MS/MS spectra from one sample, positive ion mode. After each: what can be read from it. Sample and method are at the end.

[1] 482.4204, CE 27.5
68.9276 ... 66; 85.0281 ... 79 (C4H5O2+); 89.0595 ... 100; 133.0856 ... 64; 283.1749 ... 62; 482.4173 ... 59 (C29H56NO4+ precursor)
Result: Best ion formula, uncertain: C29H56NO4+.

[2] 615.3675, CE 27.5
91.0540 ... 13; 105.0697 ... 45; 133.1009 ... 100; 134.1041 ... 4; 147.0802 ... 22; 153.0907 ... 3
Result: Candidate ion formulas, none certain: C39H51O6+, score 0.58. If right, neutral C39H50O6, [M+H]+. Assuming C39H51O6+: main product ions: 147.0802 C10H11O+, 133.1009 C10H13+, 105.0697 C8H9+, 91.0540 C7H7+. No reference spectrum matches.

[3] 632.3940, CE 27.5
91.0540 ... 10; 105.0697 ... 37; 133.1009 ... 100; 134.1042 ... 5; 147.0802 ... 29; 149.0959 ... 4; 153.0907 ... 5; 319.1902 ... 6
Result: Candidate ion formulas, none certain: C39H54NO6+, score 0.60. Assuming C39H54NO6+: peaks explained: 319.1902 C19H27O4+, 153.0907 C9H13O2+, 149.0959 C10H13O+, 147.0802 C10H11O+, 133.1009 C10H13+, 105.0697 C8H9+, 91.0540 C7H7+. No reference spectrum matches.

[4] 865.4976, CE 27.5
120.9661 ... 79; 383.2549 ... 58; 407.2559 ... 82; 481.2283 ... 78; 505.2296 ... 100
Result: Best ion formula, uncertain: C48H75NaO10P+.

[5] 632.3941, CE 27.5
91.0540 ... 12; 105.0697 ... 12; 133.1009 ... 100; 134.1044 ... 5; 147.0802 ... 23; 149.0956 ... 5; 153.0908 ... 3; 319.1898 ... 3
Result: Small ions: 133.1009 C10H13+, 105.0697 C8H9+, 91.0540 C7H7+. Candidate ion formulas, none certain: C39H54NO6+, score 0.48. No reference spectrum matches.

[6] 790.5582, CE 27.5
60.0809 ... 4 (C3H10N+); 86.0962 ... 18 (C5H12N+); 124.9995 ... 7 (C2H6O4P+); 184.0730 ... 100
Result: Tentatively the lipid PC 34:2;O2 (C42H80NO10P, [M+H]+).

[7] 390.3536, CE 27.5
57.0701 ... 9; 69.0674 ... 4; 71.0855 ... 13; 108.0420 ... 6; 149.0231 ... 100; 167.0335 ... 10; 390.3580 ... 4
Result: Small ions: 71.0855 C5H11+, 57.0701 C4H9+. No confident formula. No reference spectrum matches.

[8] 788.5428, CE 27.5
60.0808 ... 3; 86.0962 ... 15 (C5H12N+); 124.9994 ... 5 (C2H6O4P+); 184.0730 ... 100; 337.2728 ... 12 (C21H37O3+)
Result: Probably PS 36:2, C42H78NO10P, as [M+H]+.

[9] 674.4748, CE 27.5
55.0544 ... 4; 57.0700 ... 8 (C4H9+); 67.0542 ... 3; 69.0692 ... 11 (C5H9+); 71.0854 ... 5 (C5H11+); 81.0697 ... 9 (C6H9+); 83.0854 ... 15 (C6H11+); 85.1010 ... 3; 95.0853 ... 12 (C7H11+); 97.1010 ... 15 (C7H13+); 100.0753 ... 4; 107.0853 ... 4; 109.1010 ... 7 (C8H13+); 111.0802 ... 4; 111.1166 ... 8 (C8H15+); 114.0911 ... 4 (C6H12NO+); 121.1010 ... 7 (C9H13+); 123.1165 ... 5 (C9H15+); 128.1066 ... 3; 135.1165 ... 10 (C10H15+); 137.1323 ... 3; 149.1325 ... 7 (C11H17+); 163.1478 ... 4 (C12H19+); 184.0731 ... 18; 303.3038 ... 18 (C22H39+); 321.3143 ... 29 (C22H41O+); 338.3408 ... 100 (C22H44NO+)
Result: Best ion formula, uncertain: C36H69NO8P+. This spectrum alone may not be enough to confirm it.

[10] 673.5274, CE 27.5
59.0605 ... 7 (C2H7N2+); 60.0557 ... 9; 86.0962 ... 11 (C5H12N+); 184.0731 ... 100
Result: Ion C37H74N2O6P+, likely [M+H]+ of C37H73N2O6P; structure open. Likely class: Sphingolipids.

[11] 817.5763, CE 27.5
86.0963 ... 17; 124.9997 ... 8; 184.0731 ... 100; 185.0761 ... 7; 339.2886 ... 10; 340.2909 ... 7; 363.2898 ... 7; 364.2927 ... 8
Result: Best ion formula, uncertain: C44H83NO10P+. Likely class: Glycerophospholipids. What was isolated is the M+1 isotope of that ion.

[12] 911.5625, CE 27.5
67.0541 ... 63 (C5H7+); 81.0697 ... 82 (C6H9+); 91.0541 ... 79 (C7H7+); 93.0697 ... 54 (C7H9+); 95.0853 ... 84 (C7H11+); 105.0697 ... 55 (C8H9+); 341.3019 ... 77; 651.5313 ... 100 (C36H76O7P+)
Result: Probably PI 40:6, C49H83O13P, as [M+H]+.

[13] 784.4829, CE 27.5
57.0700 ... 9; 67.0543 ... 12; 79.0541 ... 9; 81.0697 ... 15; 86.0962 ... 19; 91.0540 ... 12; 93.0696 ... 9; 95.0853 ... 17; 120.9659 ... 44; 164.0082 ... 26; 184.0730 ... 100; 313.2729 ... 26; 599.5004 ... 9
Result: Small ions: 95.0853 C7H11+, 93.0696 C7H9+, 91.0540 C7H7+, 86.0962 C5H12N+, 81.0697 C6H9+, 79.0541 C6H7+, 67.0543 C5H7+, 57.0700 C4H9+. No confident formula. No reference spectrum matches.

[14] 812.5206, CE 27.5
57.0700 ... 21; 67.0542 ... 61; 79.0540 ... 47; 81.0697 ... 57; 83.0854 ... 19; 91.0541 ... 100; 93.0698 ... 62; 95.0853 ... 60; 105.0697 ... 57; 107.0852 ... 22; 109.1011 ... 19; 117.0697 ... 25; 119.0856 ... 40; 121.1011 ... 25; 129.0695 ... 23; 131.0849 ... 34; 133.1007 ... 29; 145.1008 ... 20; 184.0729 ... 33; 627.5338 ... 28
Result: Small ions: 145.1008 C11H13+, 133.1007 C10H13+, 131.0849 C10H11+, 129.0695 C10H9+, 121.1011 C9H13+, 119.0856 C9H11+, 117.0697 C9H9+, 109.1011 C8H13+, 107.0852 C8H11+, 105.0697 C8H9+, 95.0853 C7H11+, 93.0698 C7H9+, 91.0541 C7H7+, 83.0854 C6H11+, 81.0697 C6H9+, 79.0540 C6H7+, 67.0542 C5H7+, 57.0700 C4H9+. Possible markers: 91.0541 (benzyl or tropylium). No confident formula. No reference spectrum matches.

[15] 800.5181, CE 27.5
57.0700 ... 4 (C4H9+); 67.0541 ... 3; 71.0729 ... 5; 86.0962 ... 64 (C5H12N+); 91.0539 ... 3; 95.0852 ... 3; 104.1070 ... 3; 124.9997 ... 8; 146.9814 ... 58 (C2H5NaO4P+); 184.0730 ... 100; 617.4507 ... 10 (C32H67NaO7P+)
Result: Best ion formula, uncertain: C44H76NNaO8P+. Likely class: Glycerophospholipids.

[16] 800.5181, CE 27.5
57.0700 ... 4; 60.0809 ... 4; 71.0728 ... 7; 81.0698 ... 4; 86.0962 ... 53 (C5H12N+); 91.0540 ... 4; 95.0853 ... 4; 109.1012 ... 3; 124.9996 ... 7; 146.9815 ... 48 (C2H5NaO4P+); 184.0730 ... 100; 185.0764 ... 5; 617.4517 ... 10
Result: Best ion formula, uncertain: C44H76NNaO8P+. Likely class: Glycerophospholipids.
